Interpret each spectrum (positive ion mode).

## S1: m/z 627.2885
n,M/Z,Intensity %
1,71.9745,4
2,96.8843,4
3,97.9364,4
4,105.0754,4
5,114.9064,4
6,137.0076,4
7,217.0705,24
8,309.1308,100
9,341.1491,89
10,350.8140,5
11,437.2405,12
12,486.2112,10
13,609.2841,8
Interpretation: Ranked ion formulas (unconfirmed): C31H44N2NaO10+ 0.42. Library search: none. Retention 3.4 min.

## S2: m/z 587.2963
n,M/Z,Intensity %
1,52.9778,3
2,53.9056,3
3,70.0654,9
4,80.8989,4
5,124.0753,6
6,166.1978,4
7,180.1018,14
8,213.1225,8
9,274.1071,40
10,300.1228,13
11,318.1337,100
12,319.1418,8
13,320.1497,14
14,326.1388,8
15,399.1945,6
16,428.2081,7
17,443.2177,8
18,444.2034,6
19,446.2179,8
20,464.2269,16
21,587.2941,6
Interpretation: Fragments with one fitting formula: 124.0753 C7H10NO+, 70.0654 C4H8N+. Formula: undetermined. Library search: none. Retention 3.4 min.

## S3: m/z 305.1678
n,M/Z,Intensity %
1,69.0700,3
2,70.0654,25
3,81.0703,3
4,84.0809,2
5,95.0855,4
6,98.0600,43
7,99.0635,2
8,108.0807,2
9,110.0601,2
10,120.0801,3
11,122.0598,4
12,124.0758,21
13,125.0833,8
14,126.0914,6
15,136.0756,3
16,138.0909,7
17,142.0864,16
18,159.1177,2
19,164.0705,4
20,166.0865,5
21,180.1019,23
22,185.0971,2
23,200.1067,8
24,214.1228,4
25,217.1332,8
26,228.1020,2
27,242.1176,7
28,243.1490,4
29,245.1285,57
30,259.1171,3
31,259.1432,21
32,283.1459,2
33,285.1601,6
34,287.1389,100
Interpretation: Fragments with one fitting formula: 138.0909 C8H12NO+, 126.0914 C7H12NO+, 124.0758 C7H10NO+, 98.0600 C5H8NO+, 70.0654 C4H8N+. Formula: undetermined. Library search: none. Retention 3.4 min.

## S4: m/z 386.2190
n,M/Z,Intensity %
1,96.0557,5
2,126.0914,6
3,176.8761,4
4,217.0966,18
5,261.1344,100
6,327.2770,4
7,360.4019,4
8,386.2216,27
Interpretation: Fragments with one fitting formula: 126.0914 C7H12NO+. Formula: undetermined. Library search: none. Retention 3.5 min.

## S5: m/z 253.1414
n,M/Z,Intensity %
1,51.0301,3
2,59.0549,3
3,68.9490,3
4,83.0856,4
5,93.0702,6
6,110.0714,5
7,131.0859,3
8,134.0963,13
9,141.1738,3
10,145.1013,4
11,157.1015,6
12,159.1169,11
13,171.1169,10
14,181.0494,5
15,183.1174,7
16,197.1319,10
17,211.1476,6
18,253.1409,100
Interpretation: Fragments with one fitting formula: 134.0963 C9H12N+, 110.0714 C5H8N3+, 83.0856 C6H11+. Formula: undetermined. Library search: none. Retention 3.5 min.

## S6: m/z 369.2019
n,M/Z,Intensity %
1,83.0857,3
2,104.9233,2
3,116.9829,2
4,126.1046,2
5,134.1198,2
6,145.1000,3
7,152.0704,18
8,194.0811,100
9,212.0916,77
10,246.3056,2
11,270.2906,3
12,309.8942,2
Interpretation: Ranked ion formulas (unconfirmed): C18H29N2O6+ 0.70. Top candidate: [M+H]+ of C18H28N2O6. If C18H29N2O6+: fragment formulas: 212.0916 C10H14NO4+, 194.0811 C10H12NO3+, 152.0704 C8H10NO2+. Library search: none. Retention 3.6 min.

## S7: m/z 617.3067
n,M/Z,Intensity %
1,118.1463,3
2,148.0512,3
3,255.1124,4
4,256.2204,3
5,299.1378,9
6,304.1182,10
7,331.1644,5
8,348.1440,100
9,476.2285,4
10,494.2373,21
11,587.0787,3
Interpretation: Best ion formula, uncertain: C30H50O11P+. Another ion of the same compound would help confirm this. Retention 3.6 min.

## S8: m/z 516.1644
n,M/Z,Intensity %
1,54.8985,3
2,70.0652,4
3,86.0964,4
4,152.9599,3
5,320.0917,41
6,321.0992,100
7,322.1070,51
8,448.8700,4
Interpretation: Ranked ion formulas (unconfirmed): C29H26NO8+ 0.62. Top candidate: [M+H]+ of C29H25NO8. If C29H26NO8+: main product ions: 322.1070 C19H16NO4+, 320.0917 C19H14NO4+, 86.0964 C5H12N+. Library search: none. Retention 3.7 min.

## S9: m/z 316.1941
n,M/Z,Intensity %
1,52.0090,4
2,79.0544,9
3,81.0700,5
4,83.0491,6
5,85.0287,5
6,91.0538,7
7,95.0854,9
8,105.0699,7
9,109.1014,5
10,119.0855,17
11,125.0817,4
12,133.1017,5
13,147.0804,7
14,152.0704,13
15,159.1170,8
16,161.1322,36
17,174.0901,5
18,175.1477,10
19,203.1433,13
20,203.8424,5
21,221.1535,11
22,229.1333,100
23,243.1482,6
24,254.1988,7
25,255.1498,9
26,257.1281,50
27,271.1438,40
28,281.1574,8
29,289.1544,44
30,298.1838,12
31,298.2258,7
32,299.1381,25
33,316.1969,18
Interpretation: Best ion formula, uncertain: C16H30NO3S+. A better scan would help confirm this. Some main peaks are unassigned, so the spectrum may be mixed. Retention 3.7 min.

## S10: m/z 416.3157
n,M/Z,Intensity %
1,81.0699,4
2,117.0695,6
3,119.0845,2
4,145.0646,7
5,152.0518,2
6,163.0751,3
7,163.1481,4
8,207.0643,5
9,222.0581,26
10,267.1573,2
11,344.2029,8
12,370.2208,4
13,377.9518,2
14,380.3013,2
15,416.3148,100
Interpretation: Best ion formula, uncertain: C26H42NO3+. Retention 3.8 min.

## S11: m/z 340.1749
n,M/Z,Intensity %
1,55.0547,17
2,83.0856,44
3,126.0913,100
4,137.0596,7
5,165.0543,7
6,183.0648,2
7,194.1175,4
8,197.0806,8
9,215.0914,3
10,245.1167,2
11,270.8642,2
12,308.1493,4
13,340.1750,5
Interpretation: Best ion formula, uncertain: C17H26NO6+. Estimated probability 0.86. Retention 3.8 min.
Peak assignments: m/z 55.0547 C4H7+ | m/z 83.0856 C6H11+ | m/z 126.0913 C7H12NO+ | m/z 137.0596 C8H9O2+ | m/z 165.0543 C9H9O3+ | m/z 194.1175 C11H16NO2+ | m/z 197.0806 C10H13O4+ | m/z 308.1493 C16H22NO5+ | m/z 340.1750 C17H26NO6+ precursor

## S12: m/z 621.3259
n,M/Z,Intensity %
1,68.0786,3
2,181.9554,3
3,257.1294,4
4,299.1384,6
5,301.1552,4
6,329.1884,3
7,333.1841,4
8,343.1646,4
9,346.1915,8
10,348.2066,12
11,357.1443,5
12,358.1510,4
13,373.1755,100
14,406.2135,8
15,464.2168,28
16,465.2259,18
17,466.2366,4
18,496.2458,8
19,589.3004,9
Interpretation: Best ion formula, uncertain: C34H45N4O7+. Estimated probability 0.74. Retention 3.8 min.
Peak assignments: m/z 299.1384 C17H19N2O3+ | m/z 301.1552 C17H21N2O3+ | m/z 333.1841 C23H25O2+ | m/z 346.1915 C22H24N3O+ | m/z 348.2066 C22H26N3O+ | m/z 357.1443 C19H21N2O5+ | m/z 373.1755 C20H25N2O5+ | m/z 464.2168 C26H30N3O5+ | m/z 465.2259 C28H33O6+ | m/z 466.2366 C31H32NO3+ | m/z 589.3004 C33H41N4O6+

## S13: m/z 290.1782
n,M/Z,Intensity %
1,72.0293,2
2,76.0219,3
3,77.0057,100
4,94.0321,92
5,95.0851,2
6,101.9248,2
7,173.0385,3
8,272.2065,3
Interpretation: Ranked ion formulas (unconfirmed): C14H28NO3S+ 0.88. Top candidate: [M+H]+ of C14H27NO3S. If C14H28NO3S+: fragment formulas: 94.0321 C2H8NOS+, 77.0057 C2H5OS+. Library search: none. Retention 3.9 min.

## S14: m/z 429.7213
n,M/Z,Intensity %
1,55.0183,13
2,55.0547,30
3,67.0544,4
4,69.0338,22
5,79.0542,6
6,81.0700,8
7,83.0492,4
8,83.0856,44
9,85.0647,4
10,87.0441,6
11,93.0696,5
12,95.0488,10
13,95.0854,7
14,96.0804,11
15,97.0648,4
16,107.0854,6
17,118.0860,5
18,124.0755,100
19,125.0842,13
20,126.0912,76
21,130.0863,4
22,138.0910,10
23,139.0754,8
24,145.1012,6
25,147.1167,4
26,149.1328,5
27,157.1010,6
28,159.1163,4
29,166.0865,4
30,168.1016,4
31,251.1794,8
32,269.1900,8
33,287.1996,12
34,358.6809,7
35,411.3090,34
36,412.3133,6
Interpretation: Fragments with one fitting formula: 157.1010 C12H13+, 145.1012 C11H13+, 139.0754 C8H11O2+, 138.0910 C8H12NO+, 126.0912 C7H12NO+, 124.0755 C7H10NO+, 107.0854 C8H11+, 96.0804 C6H10N+, 95.0854 C7H11+, 95.0488 C6H7O+, 87.0441 C4H7O2+, 83.0856 C6H11+, 81.0700 C6H9+, 79.0542 C6H7+, 69.0338 C4H5O+, 55.0547 C4H7+, 55.0183 C3H3O+. Formula: undetermined. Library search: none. Retention 3.9 min.

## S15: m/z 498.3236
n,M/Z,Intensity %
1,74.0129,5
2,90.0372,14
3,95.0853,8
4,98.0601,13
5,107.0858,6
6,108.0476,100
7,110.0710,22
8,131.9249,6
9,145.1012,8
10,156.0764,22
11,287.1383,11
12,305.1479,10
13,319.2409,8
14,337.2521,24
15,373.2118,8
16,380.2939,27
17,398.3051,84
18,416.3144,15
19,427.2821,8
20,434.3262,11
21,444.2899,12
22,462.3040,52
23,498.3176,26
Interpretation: Ranked ion formulas (unconfirmed): C27H48NO5S+ 0.57. Top candidate: [M+H]+ of C27H47NO5S. If C27H48NO5S+: main product ions: 462.3040 C27H44NO3S+, 434.3262 C26H44NO4+, 416.3144 C26H42NO3+, 398.3051 C26H40NO2+, 380.2939 C26H38NO+, 337.2521 C24H33O+, 319.2409 C24H31+, 145.1012 C11H13+, 108.0476 C3H10NOS+, 107.0858 C8H11+, 98.0601 C5H8NO+, 95.0853 C7H11+, 90.0372 C3H8NS+. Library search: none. Retention 4.0 min.

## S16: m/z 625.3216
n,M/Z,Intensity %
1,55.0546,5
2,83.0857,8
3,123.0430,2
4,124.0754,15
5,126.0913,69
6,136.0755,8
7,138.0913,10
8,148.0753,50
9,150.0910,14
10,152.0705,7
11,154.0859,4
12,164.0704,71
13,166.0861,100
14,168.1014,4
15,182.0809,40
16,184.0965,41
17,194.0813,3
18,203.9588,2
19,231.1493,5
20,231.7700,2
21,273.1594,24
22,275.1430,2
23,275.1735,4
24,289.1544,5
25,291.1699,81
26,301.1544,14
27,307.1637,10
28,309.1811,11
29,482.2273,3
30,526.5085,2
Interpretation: Best ion formula, uncertain: C33H45N4O8+. Estimated probability 0.74. Retention 4.2 min.
Peak assignments: m/z 55.0546 C4H7+ | m/z 83.0857 C6H11+ | m/z 124.0754 C7H10NO+ | m/z 126.0913 C7H12NO+ | m/z 136.0755 C8H10NO+ | m/z 138.0913 C8H12NO+ | m/z 148.0753 C9H10NO+ | m/z 150.0910 C9H12NO+ | m/z 152.0705 C8H10NO2+ | m/z 164.0704 C9H10NO2+ | m/z 166.0861 C9H12NO2+ | m/z 182.0809 C9H12NO3+ | m/z 184.0965 C9H14NO3+ | m/z 231.1493 C14H19N2O+ | m/z 273.1594 C16H21N2O2+ | m/z 289.1544 C16H21N2O3+ | m/z 291.1699 C16H23N2O3+ | m/z 301.1544 C17H21N2O3+ | m/z 309.1811 C16H25N2O4+

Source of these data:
Source given for the study: environmental samples
Acquired on: Q Exactive
Method: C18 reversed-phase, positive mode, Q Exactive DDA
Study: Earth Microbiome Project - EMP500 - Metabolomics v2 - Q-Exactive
